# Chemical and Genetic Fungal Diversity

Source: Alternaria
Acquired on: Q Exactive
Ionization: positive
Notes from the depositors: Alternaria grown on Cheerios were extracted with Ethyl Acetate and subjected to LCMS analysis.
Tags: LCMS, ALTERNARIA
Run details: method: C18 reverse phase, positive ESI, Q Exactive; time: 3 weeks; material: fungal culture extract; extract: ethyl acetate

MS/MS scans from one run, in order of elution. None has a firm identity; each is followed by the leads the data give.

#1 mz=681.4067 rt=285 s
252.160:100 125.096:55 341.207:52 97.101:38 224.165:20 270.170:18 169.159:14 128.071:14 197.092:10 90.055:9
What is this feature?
Tentative composition C34H57N4O10+. Another ion of the same compound would help confirm this.
Peaks:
341.207 C17H29N2O5+
270.170 C14H24NO4+
252.160 C14H22NO3+
224.165 C13H22NO2+
197.092 C9H13N2O3+
169.159 C11H21O+
128.071 C6H10NO2+
125.096 C8H13O+
97.101 C7H13+
90.055 C3H8NO2+

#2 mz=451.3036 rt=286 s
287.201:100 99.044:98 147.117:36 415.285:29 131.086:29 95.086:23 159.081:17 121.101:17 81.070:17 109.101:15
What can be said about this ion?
Tentative composition C26H43O6+.
Peaks:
415.285 C26H39O4+ (loss of 2 H2O)
287.201 C19H27O2+
159.081 C11H11O+
147.117 C11H15+
131.086 C10H11+
109.101 C8H13+
99.044 C5H7O2+
95.086 C7H11+
81.070 C6H9+

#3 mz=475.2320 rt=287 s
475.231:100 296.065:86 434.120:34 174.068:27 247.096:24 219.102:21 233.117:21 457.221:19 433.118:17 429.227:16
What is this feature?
Tentative composition C24H36NaO8+. This scan alone may not settle the call.

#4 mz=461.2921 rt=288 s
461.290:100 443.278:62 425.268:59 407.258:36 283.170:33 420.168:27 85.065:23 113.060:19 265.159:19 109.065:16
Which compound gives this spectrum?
C27H41O6+; most likely C27H40O6 as [M+H]+. No structure assigned.
Peaks:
461.290 C27H41O6+ precursor
425.268 C27H37O4+ (loss of 2 H2O)
407.258 C27H35O3+ (loss of 3 H2O)
283.170 C19H23O2+
113.060 C6H9O2+
109.065 C7H9O+
85.065 C5H9O+

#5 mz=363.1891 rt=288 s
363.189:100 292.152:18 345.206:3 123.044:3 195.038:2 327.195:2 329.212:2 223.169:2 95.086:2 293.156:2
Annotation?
C17H28N2NaO5+; most likely C17H28N2O5 as [M+Na]+. No structure assigned. Class: Carboxylic acids and derivatives. This scan alone may not settle the call.
Possible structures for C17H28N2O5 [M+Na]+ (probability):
CCCCCCC=CC=C(CCCC(=O)NC(C)C(=O)O)[N+](=O)[O-] (in silico), p=11%
CC(NC(=O)C(N)CC(=O)OC1C2(C)CCC(C2)C1(C)C)C(=O)O, p=3%
other, p=86%
Peaks:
363.189 C17H28N2NaO5+ precursor
292.152 C14H23NNaO4+ (loss of C3H5NO)
223.169 C14H23O2+
195.038 C6H8N2NaO4+
123.044 C7H7O2+
95.086 C7H11+

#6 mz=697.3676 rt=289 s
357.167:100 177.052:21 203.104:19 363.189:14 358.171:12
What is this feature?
Ranked ion formulas (unconfirmed): C36H54N2NaO10+ (93% of fragment height).

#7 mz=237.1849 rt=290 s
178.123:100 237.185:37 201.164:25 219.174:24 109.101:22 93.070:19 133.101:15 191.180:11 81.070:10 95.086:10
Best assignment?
Composition C15H25O2+; not identified further.
Peaks:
237.185 C15H25O2+ precursor
219.174 C15H23O+ (loss of H2O)
201.164 C15H21+ (loss of 2 H2O)
191.180 C14H23+ (loss of CH2O2)
133.101 C10H13+
109.101 C8H13+
95.086 C7H11+
93.070 C7H9+
81.070 C6H9+

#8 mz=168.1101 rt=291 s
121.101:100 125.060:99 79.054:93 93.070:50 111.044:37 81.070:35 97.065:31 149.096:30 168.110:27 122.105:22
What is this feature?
C10H15O2+; most likely C10H14O2 as [M+H]+. No structure assigned. The selected precursor is its M+1 isotope peak.

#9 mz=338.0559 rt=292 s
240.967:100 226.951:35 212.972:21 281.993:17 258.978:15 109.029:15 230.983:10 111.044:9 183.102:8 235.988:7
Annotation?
Reads as inorganic or metal-containing ion.

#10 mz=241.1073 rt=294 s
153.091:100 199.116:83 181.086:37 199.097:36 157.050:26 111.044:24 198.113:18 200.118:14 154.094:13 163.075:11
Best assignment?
C12H17O5+; most likely C12H16O5 as [M+H]+. No structure assigned.
Peaks:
199.097 C10H15O4+ (loss of C2H2O)
181.086 C10H13O3+ (loss of C2H4O2)
163.075 C10H11O2+ (loss of C2H6O3)
157.050 C7H9O4+ (loss of C5H8O)
153.091 C9H13O2+ (loss of C3H4O3)
111.044 C6H7O2+

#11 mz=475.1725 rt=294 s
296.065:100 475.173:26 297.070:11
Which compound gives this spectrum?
Tentative composition C26H28NaO7+.
Peaks:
475.173 C26H28NaO7+ precursor
296.065 C15H13NaO5+•

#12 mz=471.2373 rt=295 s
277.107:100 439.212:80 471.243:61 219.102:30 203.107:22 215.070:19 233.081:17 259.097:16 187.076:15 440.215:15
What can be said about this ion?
Losses from the precursor: CH4O to 439.212. Ranked ion formulas (unconfirmed): C27H35O7+ (92% of fragment height). If C27H35O7+: fragment formulas: 439.212 C26H31O6+, 277.107 C15H17O5+, 259.097 C15H15O4+, 233.081 C13H13O4+, 219.102 C13H15O3+, 215.070 C13H11O3+, 203.107 C13H15O2+, 187.076 C12H11O2+.

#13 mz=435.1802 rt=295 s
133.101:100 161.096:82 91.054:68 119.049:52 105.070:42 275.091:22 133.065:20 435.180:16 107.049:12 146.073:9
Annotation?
Tentative composition C26H27O6+.
Peaks:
435.180 C26H27O6+ precursor
275.091 C15H15O5+
161.096 C11H13O+
133.101 C10H13+
133.065 C9H9O+
119.049 C8H7O+
107.049 C7H7O+
105.070 C8H9+
91.054 C7H7+

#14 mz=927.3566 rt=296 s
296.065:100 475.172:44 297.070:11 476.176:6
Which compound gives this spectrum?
Tentative composition C52H56NaO14+.
Peaks:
475.172 C26H28NaO7+
296.065 C15H13NaO5+•

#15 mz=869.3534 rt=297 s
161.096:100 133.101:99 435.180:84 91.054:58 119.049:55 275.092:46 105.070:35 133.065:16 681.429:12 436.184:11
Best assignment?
Tentative composition C52H53O12+.
Peaks:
435.180 C26H27O6+
275.092 C15H15O5+
161.096 C11H13O+
133.101 C10H13+
133.065 C9H9O+
119.049 C8H7O+
105.070 C8H9+
91.054 C7H7+
